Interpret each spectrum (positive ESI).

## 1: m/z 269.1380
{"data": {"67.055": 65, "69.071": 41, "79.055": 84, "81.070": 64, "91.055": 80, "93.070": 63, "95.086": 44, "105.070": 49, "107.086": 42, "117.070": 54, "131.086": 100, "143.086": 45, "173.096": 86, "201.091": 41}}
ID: Likely formula C14H20O5 ([M+H]+, ion C14H21O5+). RT = 2.6 min.
Assigned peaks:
67.055 C5H7+
69.071 C5H9+
79.055 C6H7+ (C8H14O5 lost)
81.070 C6H9+ (C8H12O5 lost)
91.055 C7H7+ (C7H14O5 lost)
93.070 C7H9+ (C7H12O5 lost)
95.086 C7H11+ (C7H10O5 lost)
105.070 C8H9+ (C6H12O5 lost)
107.086 C8H11+ (C6H10O5 lost)
117.070 C9H9+ (C5H12O5 lost)
131.086 C10H11+ (C4H10O5 lost)
143.086 C11H11+ (C3H10O5 lost)
173.096 C12H13O+ (C2H8O4 lost)
201.091 C13H13O2+ (CH8O3 lost)

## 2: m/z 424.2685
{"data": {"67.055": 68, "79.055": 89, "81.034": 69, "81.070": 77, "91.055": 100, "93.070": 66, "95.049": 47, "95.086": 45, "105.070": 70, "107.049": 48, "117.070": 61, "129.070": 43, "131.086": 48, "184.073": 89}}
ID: Formula candidates: C23H38NO6+ (score 0.86, explains 100%). Assuming C23H38NO6+: main product ions: 131.086 C10H11+, 129.070 C10H9+, 117.070 C9H9+, 107.049 C7H7O+, 105.070 C8H9+, 95.086 C7H11+, 95.049 C6H7O+, 93.070 C7H9+, 91.055 C7H7+, 81.070 C6H9+, 81.034 C5H5O+, 79.055 C6H7+, 67.055 C5H7+. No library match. RT = 2.7 min

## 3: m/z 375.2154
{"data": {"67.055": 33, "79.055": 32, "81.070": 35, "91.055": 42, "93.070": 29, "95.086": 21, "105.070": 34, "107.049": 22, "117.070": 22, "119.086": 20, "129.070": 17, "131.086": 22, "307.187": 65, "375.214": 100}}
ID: Small ions: 131.086 C10H11+, 129.070 C10H9+, 119.086 C9H11+, 117.070 C9H9+, 107.049 C7H7O+, 105.070 C8H9+, 95.086 C7H11+, 93.070 C7H9+, 91.055 C7H7+, 81.070 C6H9+, 79.055 C6H7+, 67.055 C5H7+. Possible markers: 91.055 (benzyl or tropylium). No formula scored well. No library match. RT = 2.7 min

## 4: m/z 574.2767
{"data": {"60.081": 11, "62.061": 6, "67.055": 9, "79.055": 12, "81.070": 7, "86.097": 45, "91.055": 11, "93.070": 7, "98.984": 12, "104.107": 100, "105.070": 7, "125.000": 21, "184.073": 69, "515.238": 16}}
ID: Small ions: 105.070 C8H9+, 104.107 C5H14NO+, 93.070 C7H9+, 91.055 C7H7+, 86.097 C5H12N+, 81.070 C6H9+, 79.055 C6H7+, 67.055 C5H7+, 62.061 C2H8NO+, 60.081 C3H10N+. Possible markers: 104.107 (choline). Formula candidates: C32H41NNaO7+ (score 0.10, explains 89%). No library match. RT = 2.6 min

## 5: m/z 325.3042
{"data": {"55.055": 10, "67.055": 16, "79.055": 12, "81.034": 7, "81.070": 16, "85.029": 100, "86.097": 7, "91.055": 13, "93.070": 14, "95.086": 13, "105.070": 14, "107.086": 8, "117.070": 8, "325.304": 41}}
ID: Small ions: 117.070 C9H9+, 107.086 C8H11+, 105.070 C8H9+, 95.086 C7H11+, 93.070 C7H9+, 91.055 C7H7+, 86.097 C5H12N+, 85.029 C4H5O2+, 81.070 C6H9+, 81.034 C5H5O+, 79.055 C6H7+, 67.055 C5H7+, 55.055 C4H7+. No formula scored well. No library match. RT = 2.6 min

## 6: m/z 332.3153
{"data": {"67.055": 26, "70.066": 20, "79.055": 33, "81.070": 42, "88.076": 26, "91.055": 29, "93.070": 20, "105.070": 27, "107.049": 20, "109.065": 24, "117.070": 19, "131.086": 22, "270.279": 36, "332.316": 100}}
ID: Ion formula probably C19H42NO3+. A better scan would help confirm this. RT = 2.7 min.
Possible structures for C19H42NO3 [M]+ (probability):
CCCCCCCCCCCCCCC[N+](O)(CCO)CCO (in silico): 0.10
not listed: 0.90
Assigned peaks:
67.055 C5H7+
70.066 C4H8N+
79.055 C6H7+
81.070 C6H9+
88.076 C4H10NO+
91.055 C7H7+
93.070 C7H9+
105.070 C8H9+
109.065 C7H9O+
270.279 C17H36NO+ (C2H6O2 lost)
332.316 precursor

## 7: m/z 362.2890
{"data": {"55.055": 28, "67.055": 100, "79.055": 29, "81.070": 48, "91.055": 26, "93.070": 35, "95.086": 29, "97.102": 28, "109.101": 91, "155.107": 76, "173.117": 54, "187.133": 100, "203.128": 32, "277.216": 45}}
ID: Likely formula C19H36O5 ([M+NH4]+, ion C19H40NO5+). RT = 2.7 min.
Assigned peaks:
55.055 C4H7+
67.055 C5H7+
79.055 C6H7+
81.070 C6H9+
91.055 C7H7+
93.070 C7H9+
95.086 C7H11+
97.102 C7H13+
109.101 C8H13+
155.107 C9H15O2+
173.117 C9H17O3+ (C10H23NO2 lost)
187.133 C10H19O3+ (C9H21NO2 lost)
203.128 C10H19O4+ (C9H21NO lost)
277.216 C18H29O2+ (CH11NO3 lost)

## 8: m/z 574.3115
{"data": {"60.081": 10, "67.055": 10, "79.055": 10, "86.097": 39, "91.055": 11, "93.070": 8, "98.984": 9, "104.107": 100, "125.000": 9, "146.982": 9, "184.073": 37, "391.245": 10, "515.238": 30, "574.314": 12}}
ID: Likely formula C28H48NO9P ([M+H]+, ion C28H49NO9P+). A better scan would help confirm this. RT = 2.6 min.
Assigned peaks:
60.081 C3H10N+
67.055 C5H7+
79.055 C6H7+
86.097 C5H12N+
91.055 C7H7+
93.070 C7H9+
98.984 H4O4P+
104.107 C5H14NO+
125.000 C2H6O4P+
184.073 C5H15NO4P+
574.314 precursor

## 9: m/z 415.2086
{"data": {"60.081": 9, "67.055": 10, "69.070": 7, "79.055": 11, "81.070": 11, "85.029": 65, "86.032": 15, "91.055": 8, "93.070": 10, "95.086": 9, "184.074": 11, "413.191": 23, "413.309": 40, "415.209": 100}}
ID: Small ions: 95.086 C7H11+, 93.070 C7H9+, 91.055 C7H7+, 85.029 C4H5O2+, 81.070 C6H9+, 79.055 C6H7+, 69.070 C5H9+, 67.055 C5H7+, 60.081 C3H10N+. Possible markers: 85.029 (the acylcarnitine marker). No formula scored well. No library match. RT = 2.7 min

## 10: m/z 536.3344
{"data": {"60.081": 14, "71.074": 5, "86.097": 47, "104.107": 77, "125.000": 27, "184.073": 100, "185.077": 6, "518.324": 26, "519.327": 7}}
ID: Likely formula C26H50NO8P ([M+H]+, ion C26H51NO8P+). Class: Glycerophospholipids. RT = 2.6 min.
Assigned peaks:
60.081 C3H10N+
86.097 C5H12N+
104.107 C5H14NO+
125.000 C2H6O4P+
184.073 C5H15NO4P+
518.324 C26H49NO7P+ (H2O lost)

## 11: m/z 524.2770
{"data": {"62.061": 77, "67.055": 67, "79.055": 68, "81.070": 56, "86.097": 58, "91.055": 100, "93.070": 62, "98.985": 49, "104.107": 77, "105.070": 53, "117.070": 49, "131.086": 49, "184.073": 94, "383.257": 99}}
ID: Formula candidates: C27H43NO7P+ (score 0.77, explains 96%). The first would be C27H42NO7P as [M+H]+. Assuming C27H43NO7P+: main product ions: 184.073 C5H15NO4P+, 131.086 C10H11+, 117.070 C9H9+, 105.070 C8H9+, 104.107 C5H14NO+, 98.985 H4O4P+, 93.070 C7H9+, 91.055 C7H7+, 86.097 C5H12N+, 81.070 C6H9+, 79.055 C6H7+, 67.055 C5H7+, 62.061 C2H8NO+. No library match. RT = 2.6 min

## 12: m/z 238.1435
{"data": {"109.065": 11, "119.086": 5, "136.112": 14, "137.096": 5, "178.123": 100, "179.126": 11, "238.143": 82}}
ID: Likely formula C13H19NO3 ([M+H]+, ion C13H20NO3+). RT = 2.6 min.
Assigned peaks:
109.065 C7H9O+ (C6H11NO2 lost)
119.086 C9H11+ (C4H9NO3 lost)
136.112 C9H14N+ (C4H6O3 lost)
137.096 C9H13O+ (C4H7NO2 lost)
178.123 C11H16NO+ (C2H4O2 lost)
238.143 precursor

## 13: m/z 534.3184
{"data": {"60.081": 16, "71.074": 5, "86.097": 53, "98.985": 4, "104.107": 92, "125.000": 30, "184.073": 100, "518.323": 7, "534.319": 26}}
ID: Probably PC 18:2, C26H48NO8P, as [M+H]+. RT = 2.7 min.
Assigned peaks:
60.081 C3H10N+
86.097 C5H12N+
98.985 H4O4P+
104.107 C5H14NO+
125.000 C2H6O4P+
184.073 C5H15NO4P+
534.319 precursor

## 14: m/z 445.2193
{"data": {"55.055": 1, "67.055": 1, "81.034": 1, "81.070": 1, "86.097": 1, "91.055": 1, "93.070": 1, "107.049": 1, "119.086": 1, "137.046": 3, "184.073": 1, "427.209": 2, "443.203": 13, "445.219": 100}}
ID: Small ions: 119.086 C9H11+, 93.070 C7H9+, 91.055 C7H7+, 86.097 C5H12N+, 81.070 C6H9+, 81.034 C5H5O+, 67.055 C5H7+. Formula candidates: C20H33N2O9+ (score 0.17, explains 100%). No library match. RT = 2.6 min

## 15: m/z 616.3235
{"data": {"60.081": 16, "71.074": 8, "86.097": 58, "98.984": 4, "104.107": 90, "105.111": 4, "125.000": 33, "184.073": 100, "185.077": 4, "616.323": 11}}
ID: Tentatively the lipid LPC 22:6;O3 (C30H50NO10P, [M+H]+). RT = 2.6 min.
Assigned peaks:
60.081 C3H10N+
86.097 C5H12N+
98.984 H4O4P+
104.107 C5H14NO+
125.000 C2H6O4P+
184.073 C5H15NO4P+
616.323 precursor

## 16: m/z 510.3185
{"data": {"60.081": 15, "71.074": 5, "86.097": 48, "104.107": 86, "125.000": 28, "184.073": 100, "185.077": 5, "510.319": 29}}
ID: Tentatively the lipid LPC 16:1;O (C24H48NO8P, [M+H]+). RT = 2.7 min.
Assigned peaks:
60.081 C3H10N+
86.097 C5H12N+
104.107 C5H14NO+
125.000 C2H6O4P+
184.073 C5H15NO4P+
510.319 precursor

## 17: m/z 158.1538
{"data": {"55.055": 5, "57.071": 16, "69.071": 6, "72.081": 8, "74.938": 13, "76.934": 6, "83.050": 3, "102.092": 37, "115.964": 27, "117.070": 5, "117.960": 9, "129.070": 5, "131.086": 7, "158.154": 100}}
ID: Likely formula C9H19NO ([M+H]+, ion C9H20NO+). RT = 2.7 min.
Assigned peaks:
55.055 C4H7+ (C5H13NO lost)
57.071 C4H9+ (C5H11NO lost)
69.071 C5H9+ (C4H11NO lost)
72.081 C4H10N+ (C5H10O lost)
83.050 C5H7O+ (C4H13N lost)
102.092 C5H12NO+ (C4H8 lost)
158.154 precursor

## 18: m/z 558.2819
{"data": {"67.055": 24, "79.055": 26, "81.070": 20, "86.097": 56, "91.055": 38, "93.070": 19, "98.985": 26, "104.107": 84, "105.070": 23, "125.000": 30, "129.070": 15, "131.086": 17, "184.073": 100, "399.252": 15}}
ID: Formula candidates: C27H45NO9P+ (score 0.83, explains 100%); C32H41NNaO6+ (score 0.12, explains 100%). The first would be C27H44NO9P as [M+H]+. Assuming C27H45NO9P+: fragments: 184.073 C5H15NO4P+, 131.086 C10H11+, 129.070 C10H9+, 125.000 C2H6O4P+, 105.070 C8H9+, 104.107 C5H14NO+, 98.985 H4O4P+, 93.070 C7H9+, 91.055 C7H7+, 86.097 C5H12N+, 81.070 C6H9+, 79.055 C6H7+, 67.055 C5H7+. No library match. RT = 2.6 min

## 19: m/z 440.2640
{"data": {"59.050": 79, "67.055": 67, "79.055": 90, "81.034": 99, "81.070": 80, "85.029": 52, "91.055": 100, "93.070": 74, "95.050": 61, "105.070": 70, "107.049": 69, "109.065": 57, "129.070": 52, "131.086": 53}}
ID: Formula candidates: C23H38NO7+ (score 0.81, explains 100%). Assuming C23H38NO7+: peaks explained: 131.086 C10H11+, 129.070 C10H9+, 109.065 C7H9O+, 107.049 C7H7O+, 105.070 C8H9+, 95.050 C6H7O+, 93.070 C7H9+, 91.055 C7H7+, 85.029 C4H5O2+, 81.070 C6H9+, 81.034 C5H5O+, 79.055 C6H7+, 67.055 C5H7+, 59.050 C3H7O+. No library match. RT = 2.5 min

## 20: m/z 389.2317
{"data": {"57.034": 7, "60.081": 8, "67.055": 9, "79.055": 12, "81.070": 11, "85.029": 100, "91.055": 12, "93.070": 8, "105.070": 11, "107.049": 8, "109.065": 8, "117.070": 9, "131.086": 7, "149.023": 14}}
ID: Ion formula probably C23H33O5+. Another ion of the same compound would help confirm this. RT = 2.6 min.
Assigned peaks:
57.034 C3H5O+
67.055 C5H7+
79.055 C6H7+
81.070 C6H9+
85.029 C4H5O2+
91.055 C7H7+
93.070 C7H9+
105.070 C8H9+
107.049 C7H7O+
109.065 C7H9O+
117.070 C9H9+
131.086 C10H11+
149.023 C8H5O3+

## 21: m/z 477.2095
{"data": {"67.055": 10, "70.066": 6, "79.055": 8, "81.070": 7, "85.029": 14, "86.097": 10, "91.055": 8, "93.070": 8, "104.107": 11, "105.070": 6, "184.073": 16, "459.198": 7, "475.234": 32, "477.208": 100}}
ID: Small ions: 105.070 C8H9+, 104.107 C5H14NO+, 93.070 C7H9+, 91.055 C7H7+, 86.097 C5H12N+, 85.029 C4H5O2+, 81.070 C6H9+, 79.055 C6H7+, 70.066 C4H8N+, 67.055 C5H7+. Possible markers: 104.107 (choline), 91.055 (benzyl or tropylium), 70.066 (proline immonium). No formula scored well. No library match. RT = 2.5 min

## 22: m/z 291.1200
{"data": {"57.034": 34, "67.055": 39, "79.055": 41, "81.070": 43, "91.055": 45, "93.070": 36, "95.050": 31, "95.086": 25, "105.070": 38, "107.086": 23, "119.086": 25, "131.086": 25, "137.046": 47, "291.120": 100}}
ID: Small ions: 131.086 C10H11+, 119.086 C9H11+, 107.086 C8H11+, 105.070 C8H9+, 95.086 C7H11+, 95.050 C6H7O+, 93.070 C7H9+, 91.055 C7H7+, 81.070 C6H9+, 79.055 C6H7+, 67.055 C5H7+, 57.034 C3H5O+. Possible markers: 91.055 (benzyl or tropylium). No formula scored well. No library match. RT = 2.6 min

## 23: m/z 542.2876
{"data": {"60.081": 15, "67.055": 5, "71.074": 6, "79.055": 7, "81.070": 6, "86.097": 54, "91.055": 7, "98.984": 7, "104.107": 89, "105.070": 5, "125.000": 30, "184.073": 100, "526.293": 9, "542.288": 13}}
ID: Formula candidates: C27H45NO8P+ (score 0.79, explains 95%). The first would be C27H44NO8P as [M+H]+. Assuming C27H45NO8P+: fragment formulas: 184.073 C5H15NO4P+, 125.000 C2H6O4P+, 105.070 C8H9+, 104.107 C5H14NO+, 98.984 H4O4P+, 91.055 C7H7+, 86.097 C5H12N+, 81.070 C6H9+, 79.055 C6H7+, 67.055 C5H7+, 60.081 C3H10N+. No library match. RT = 2.6 min

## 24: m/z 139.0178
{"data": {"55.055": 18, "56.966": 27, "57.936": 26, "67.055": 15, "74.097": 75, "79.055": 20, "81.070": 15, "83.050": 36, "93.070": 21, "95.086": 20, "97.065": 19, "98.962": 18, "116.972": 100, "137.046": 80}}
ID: Reads as inorganic or metal-containing ion. A better scan would help confirm this. RT = 2.6 min

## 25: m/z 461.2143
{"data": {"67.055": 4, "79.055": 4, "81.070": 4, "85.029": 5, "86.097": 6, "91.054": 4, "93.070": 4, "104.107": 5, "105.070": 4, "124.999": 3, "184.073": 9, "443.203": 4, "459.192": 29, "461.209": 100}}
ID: Small ions: 105.070 C8H9+, 104.107 C5H14NO+, 93.070 C7H9+, 91.054 C7H7+, 86.097 C5H12N+, 85.029 C4H5O2+, 81.070 C6H9+, 79.055 C6H7+, 67.055 C5H7+. Possible markers: 104.107 (choline). No formula scored well. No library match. RT = 2.6 min

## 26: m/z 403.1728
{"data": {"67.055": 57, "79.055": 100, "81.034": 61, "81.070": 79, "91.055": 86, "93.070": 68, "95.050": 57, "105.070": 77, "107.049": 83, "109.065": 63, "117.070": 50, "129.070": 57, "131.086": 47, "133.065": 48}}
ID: Small ions: 131.086 C10H11+, 129.070 C10H9+, 117.070 C9H9+, 109.065 C7H9O+, 107.049 C7H7O+, 105.070 C8H9+, 95.050 C6H7O+, 93.070 C7H9+, 91.055 C7H7+, 81.070 C6H9+, 81.034 C5H5O+, 79.055 C6H7+, 67.055 C5H7+. Possible markers: 91.055 (benzyl or tropylium). No formula scored well. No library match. RT = 2.6 min

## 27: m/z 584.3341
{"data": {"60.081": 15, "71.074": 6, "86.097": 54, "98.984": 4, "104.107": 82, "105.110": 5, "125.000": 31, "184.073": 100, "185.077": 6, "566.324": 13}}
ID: Tentatively the lipid LPC 22:6;O (C30H50NO8P, [M+H]+). RT = 2.6 min.
Assigned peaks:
60.081 C3H10N+
86.097 C5H12N+
98.984 H4O4P+
104.107 C5H14NO+
125.000 C2H6O4P+
184.073 C5H15NO4P+
566.324 C30H49NO7P+ (H2O lost)

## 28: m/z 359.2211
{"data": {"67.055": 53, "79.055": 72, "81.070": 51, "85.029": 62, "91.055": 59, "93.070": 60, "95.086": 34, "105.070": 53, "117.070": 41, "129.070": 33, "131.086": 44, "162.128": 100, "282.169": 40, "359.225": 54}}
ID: Small ions: 162.128 C11H16N+, 131.086 C10H11+, 129.070 C10H9+, 117.070 C9H9+, 105.070 C8H9+, 95.086 C7H11+, 93.070 C7H9+, 91.055 C7H7+, 85.029 C4H5O2+, 81.070 C6H9+, 79.055 C6H7+, 67.055 C5H7+. Possible markers: 91.055 (benzyl or tropylium). No formula scored well. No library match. RT = 2.7 min

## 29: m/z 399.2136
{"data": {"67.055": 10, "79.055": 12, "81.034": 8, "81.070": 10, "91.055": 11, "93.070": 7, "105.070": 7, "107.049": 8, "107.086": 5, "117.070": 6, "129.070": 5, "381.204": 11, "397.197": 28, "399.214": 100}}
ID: Precursor loses H2O to 381.204. Small ions: 129.070 C10H9+, 117.070 C9H9+, 107.086 C8H11+, 105.070 C8H9+, 93.070 C7H9+, 91.055 C7H7+, 81.070 C6H9+, 81.034 C5H5O+, 79.055 C6H7+, 67.055 C5H7+. Possible markers: 91.055 (benzyl or tropylium). Formula candidates: C19H31N2O7+ (score 0.25, explains 100%). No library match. RT = 2.6 min

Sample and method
Species: Mus musculus
MS platform: Q Exactive
Material: heart slices
Method: C8 column, positive mode, Q Exactive
Data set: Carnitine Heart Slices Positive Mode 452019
